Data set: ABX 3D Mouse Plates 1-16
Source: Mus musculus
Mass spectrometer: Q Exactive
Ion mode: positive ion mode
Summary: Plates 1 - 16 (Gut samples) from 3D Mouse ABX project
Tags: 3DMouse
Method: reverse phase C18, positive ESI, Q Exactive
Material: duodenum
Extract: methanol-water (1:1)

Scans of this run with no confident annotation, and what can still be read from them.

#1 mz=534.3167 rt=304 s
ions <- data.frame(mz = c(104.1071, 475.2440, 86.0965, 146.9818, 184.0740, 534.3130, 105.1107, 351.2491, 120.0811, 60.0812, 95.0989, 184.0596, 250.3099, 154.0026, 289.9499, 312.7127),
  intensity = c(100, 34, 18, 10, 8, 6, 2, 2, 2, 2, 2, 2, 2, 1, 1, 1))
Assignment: A weak lead: LPC 16:0;O, C24H50NO8P, [M+Na]+.
Peak assignments: 534.3130 C24H50NNaO8P+ (precursor); 475.2440 C21H41NaO8P+ (C3H9N lost); 146.9818 C2H5NaO4P+; 104.1071 C5H14NO+; 86.0965 C5H12N+

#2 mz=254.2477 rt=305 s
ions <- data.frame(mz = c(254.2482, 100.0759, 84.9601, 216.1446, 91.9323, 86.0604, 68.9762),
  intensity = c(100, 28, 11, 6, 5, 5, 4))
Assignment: Ion formula probably C16H32NO+. A better scan would help confirm this.
Peak assignments: 254.2482 C16H32NO+ (precursor); 100.0759 C5H10NO+ (C11H22 lost); 86.0604 C4H8NO+ (C12H24 lost)

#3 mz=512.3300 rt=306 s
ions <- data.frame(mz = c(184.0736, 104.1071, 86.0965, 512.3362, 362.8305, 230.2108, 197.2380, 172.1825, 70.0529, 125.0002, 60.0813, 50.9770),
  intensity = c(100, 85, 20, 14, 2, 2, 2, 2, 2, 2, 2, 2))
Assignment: Low-mass fragments fit 104.1071 C5H14NO+, 86.0965 C5H12N+. No formula scored well. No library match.

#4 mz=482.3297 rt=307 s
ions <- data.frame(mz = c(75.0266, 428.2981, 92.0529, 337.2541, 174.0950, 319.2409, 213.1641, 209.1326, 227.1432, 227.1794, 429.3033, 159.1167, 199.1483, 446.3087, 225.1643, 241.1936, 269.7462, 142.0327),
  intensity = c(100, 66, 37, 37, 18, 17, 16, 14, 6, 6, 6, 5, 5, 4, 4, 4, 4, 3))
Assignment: [M+H]+ of C27H47NO4S; best candidate, uncertain: CSCCNC(=O)CCC(C)C1CCC2C3C(O)CC4CC(O)CCC4(C)C3CC(O)C12C. Likely class: Steroids and steroid derivatives.
Peak assignments: 446.3087 C27H44NO2S+ (2 H2O lost); 428.2981 C27H42NOS+ (3 H2O lost); 337.2541 C24H33O+ (C3H15NO3S lost); 227.1794 C17H23+; 227.1432 C16H19O+; 213.1641 C16H21+; 209.1326 C16H17+; 199.1483 C15H19+; 174.0950 C8H16NOS+; 159.1167 C12H15+; 92.0529 C3H10NS+; 75.0266 C3H7S+
Ranked candidates for C27H47NO4S [M+H]+: CSCCNC(=O)CCC(C)C1CCC2C3C(O)CC4CC(O)CCC4(C)C3CC(O)C12C (53%); CSCCNC(=O)CCC(C)C1CCC2C3C(O)C(O)C4CC(O)CCC4(C)C3CCC12C (23%); none of these (24%)

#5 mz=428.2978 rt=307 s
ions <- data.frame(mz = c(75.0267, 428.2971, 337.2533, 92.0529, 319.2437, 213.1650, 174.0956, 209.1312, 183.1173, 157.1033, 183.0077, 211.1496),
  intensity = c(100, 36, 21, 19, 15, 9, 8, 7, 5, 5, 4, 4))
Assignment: Ion formula probably C27H42NOS+.
Peak assignments: 428.2971 C27H42NOS+ (precursor); 337.2533 C24H33O+ (C3H9NS lost); 319.2437 C24H31+ (C3H11NOS lost); 213.1650 C16H21+; 183.1173 C14H15+; 174.0956 C8H16NOS+; 92.0529 C3H10NS+; 75.0267 C3H7S+
Ranked candidates for C27H45NO3S [M+H-2H2O]+: CSCCNC(=O)CCC(C)C1CCC2C3C=CC4CC(O)CCC4(C)C3CC(O)C12C (in silico) (19%); none of these (81%)

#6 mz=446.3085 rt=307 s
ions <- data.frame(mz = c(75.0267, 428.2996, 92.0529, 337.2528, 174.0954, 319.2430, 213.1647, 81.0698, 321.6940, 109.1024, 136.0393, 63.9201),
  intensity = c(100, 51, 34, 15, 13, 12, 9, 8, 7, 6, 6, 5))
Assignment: Ion formula probably C27H44NO2S+.
Peak assignments: 428.2996 C27H42NOS+ (H2O lost); 337.2528 C24H33O+ (C3H11NOS lost); 319.2430 C24H31+ (C3H13NO2S lost); 213.1647 C16H21+; 174.0954 C8H16NOS+; 136.0393 C7H6NO2+; 92.0529 C3H10NS+; 81.0698 C6H9+; 75.0267 C3H7S+
Ranked candidates for C27H45NO3S [M+H-H2O]+: CSCCNC(=O)CCC(C)C1CCC2C3C(=O)CC4CC(O)CCC4(C)C3CCC12C (in silico) (14%); none of these (86%)

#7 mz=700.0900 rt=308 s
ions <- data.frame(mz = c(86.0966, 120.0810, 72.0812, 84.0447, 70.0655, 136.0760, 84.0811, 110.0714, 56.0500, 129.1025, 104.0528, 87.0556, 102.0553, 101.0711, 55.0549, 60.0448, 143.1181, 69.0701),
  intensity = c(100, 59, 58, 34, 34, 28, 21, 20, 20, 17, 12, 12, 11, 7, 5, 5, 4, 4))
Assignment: Low-mass fragments fit 136.0760 C8H10NO+, 120.0810 C8H10N+, 110.0714 C5H8N3+, 102.0553 C4H8NO2+, 101.0711 C4H9N2O+, 87.0556 C3H7N2O+, 86.0966 C5H12N+, 84.0811 C5H10N+, 84.0447 C4H6NO+, 72.0812 C4H10N+, 70.0655 C4H8N+, 56.0500 C3H6N+, 55.0549 C4H7+. Formula candidates: C29H22N3O18+, score 0.13. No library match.

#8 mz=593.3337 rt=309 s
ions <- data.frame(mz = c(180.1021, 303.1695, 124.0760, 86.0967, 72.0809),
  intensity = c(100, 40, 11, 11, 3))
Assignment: Ion formula probably C33H45N4O6+. Likely class: Tetrapyrroles and derivatives. A better scan would help confirm this.
Peak assignments: 303.1695 C17H23N2O3+; 180.1021 C10H14NO2+; 124.0760 C7H10NO+; 86.0967 C5H12N+
Ranked candidates for C33H44N4O6 [M+H]+: CCC1=C(C)C(Cc2[nH]c(C=C3N=C(CC4NC(=O)C(C)C4CC)C(C)=C3CCC(=O)O)c(CCC(=O)O)c2C)NC1=O (in silico) (11%); none of these (89%)

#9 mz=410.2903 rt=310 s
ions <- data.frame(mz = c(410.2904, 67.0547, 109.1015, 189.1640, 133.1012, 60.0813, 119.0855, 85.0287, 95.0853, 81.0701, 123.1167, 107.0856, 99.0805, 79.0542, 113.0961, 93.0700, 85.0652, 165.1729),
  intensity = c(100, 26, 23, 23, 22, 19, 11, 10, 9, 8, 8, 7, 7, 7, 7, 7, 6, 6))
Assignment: Ion C23H40NO5+, likely [M+H]+ of C23H39NO5; structure open.
Peak assignments: 410.2904 C23H40NO5+ (precursor); 189.1640 C14H21+; 133.1012 C10H13+; 123.1167 C9H15+; 119.0855 C9H11+; 113.0961 C7H13O+; 109.1015 C8H13+; 107.0856 C8H11+; 99.0805 C6H11O+; 95.0853 C7H11+; 93.0700 C7H9+; 85.0652 C5H9O+; 85.0287 C4H5O2+; 81.0701 C6H9+; 79.0542 C6H7+; 67.0547 C5H7+; 60.0813 C3H10N+

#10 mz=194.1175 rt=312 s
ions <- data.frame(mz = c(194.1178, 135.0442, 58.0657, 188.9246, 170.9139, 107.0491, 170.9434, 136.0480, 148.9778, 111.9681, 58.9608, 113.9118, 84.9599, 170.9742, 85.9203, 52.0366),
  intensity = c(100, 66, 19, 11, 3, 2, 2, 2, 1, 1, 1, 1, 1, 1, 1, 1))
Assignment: [M]+ of C11H16NO2; best candidate, uncertain: (4-carboxyphenyl)methyl-trimethylazanium, C[N+](C)(C)Cc1ccc(C(=O)O)cc1. A better scan would help confirm this.
Peak assignments: 194.1178 C11H16NO2+ (precursor); 135.0442 C8H7O2+ (C3H9N lost); 58.0657 C3H8N+ (C8H8O2 lost)
Ranked candidates for C11H16NO2 [M]+: (4-carboxyphenyl)methyl-trimethylazanium, C[N+](C)(C)Cc1ccc(C(=O)O)cc1 (62%); (3-carboxyphenyl)methyl-trimethylazanium, C[N+](C)(C)Cc1cccc(C(=O)O)c1 (3%); none of these (35%)

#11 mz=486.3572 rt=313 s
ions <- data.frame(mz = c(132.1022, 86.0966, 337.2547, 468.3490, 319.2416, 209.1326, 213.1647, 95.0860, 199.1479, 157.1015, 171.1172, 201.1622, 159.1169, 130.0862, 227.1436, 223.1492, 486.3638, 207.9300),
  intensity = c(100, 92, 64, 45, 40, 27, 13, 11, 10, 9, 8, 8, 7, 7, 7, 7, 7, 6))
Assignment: [M+H-2H2O]+ of C30H51NO6; probably Leucocholic acid, CC(C)CC(NC(=O)CCC(C)C1CCC2C3C(O)CC4CC(O)CCC4(C)C3CC(O)C12C)C(=O)O or a near isomer. Likely class: Steroids and steroid derivatives.
Peak assignments: 486.3638 C30H48NO4+ (precursor); 468.3490 C30H46NO3+ (H2O lost); 227.1436 C16H19O+; 223.1492 C17H19+; 213.1647 C16H21+; 209.1326 C16H17+; 199.1479 C15H19+; 171.1172 C13H15+; 159.1169 C12H15+; 157.1015 C12H13+; 132.1022 C6H14NO2+; 130.0862 C6H12NO2+; 95.0860 C7H11+; 86.0966 C5H12N+
Ranked candidates for C30H51NO6 [M+H-2H2O]+: Leucocholic acid, CC(C)CC(NC(=O)CCC(C)C1CCC2C3C(O)CC4CC(O)CCC4(C)C3CC(O)C12C)C(=O)O (46%); Ile-CA, CCC(C)C(NC(=O)CCC(C)C1CCC2C3C(O)CC4CC(O)CCC4(C)C3CC(O)C12C)C(=O)O (21%); none of these (33%)

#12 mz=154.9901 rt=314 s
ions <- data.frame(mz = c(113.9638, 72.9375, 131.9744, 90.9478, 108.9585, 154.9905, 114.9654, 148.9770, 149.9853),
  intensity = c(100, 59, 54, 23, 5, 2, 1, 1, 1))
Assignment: Likely inorganic or metal-containing ion.

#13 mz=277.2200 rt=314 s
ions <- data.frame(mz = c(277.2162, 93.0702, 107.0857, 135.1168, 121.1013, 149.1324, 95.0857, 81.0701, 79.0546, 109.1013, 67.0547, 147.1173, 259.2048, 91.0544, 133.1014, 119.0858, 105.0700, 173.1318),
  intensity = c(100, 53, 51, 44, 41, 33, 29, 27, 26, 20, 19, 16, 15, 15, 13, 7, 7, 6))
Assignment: Low-mass fragments fit 67.0547 C5H7+. Formula candidates: C15H33O2S+, score 0.17. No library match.

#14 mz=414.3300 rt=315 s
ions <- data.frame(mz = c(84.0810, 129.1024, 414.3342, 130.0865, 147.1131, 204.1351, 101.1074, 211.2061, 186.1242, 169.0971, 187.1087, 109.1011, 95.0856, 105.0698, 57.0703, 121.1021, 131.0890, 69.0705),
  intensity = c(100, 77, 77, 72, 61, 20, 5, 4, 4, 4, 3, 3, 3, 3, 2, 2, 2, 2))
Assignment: Low-mass fragments fit 147.1131 C6H15N2O2+, 130.0865 C6H12NO2+, 84.0810 C5H10N+. No formula scored well. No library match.

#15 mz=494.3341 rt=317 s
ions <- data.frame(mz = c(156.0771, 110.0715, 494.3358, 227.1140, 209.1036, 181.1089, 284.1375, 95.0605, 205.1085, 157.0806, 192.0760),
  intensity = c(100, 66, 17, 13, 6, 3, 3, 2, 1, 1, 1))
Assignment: [M+H]+ of C25H43N5O5; a weak lead is CCCCCCCCCCCCCC(=O)NCC(=O)NC(C)C(=O)NC(Cc1cnc[nH]1)C(=O)O or something close to it.
Peak assignments: 494.3358 C25H44N5O5+ (precursor); 227.1140 C9H15N4O3+; 209.1036 C9H13N4O2+; 156.0771 C6H10N3O2+; 110.0715 C5H8N3+
Ranked candidates for C25H43N5O5 [M+H]+: CCCCCCCCCCCCCC(=O)NCC(=O)NC(C)C(=O)NC(Cc1cnc[nH]1)C(=O)O (66%); none of these (34%)
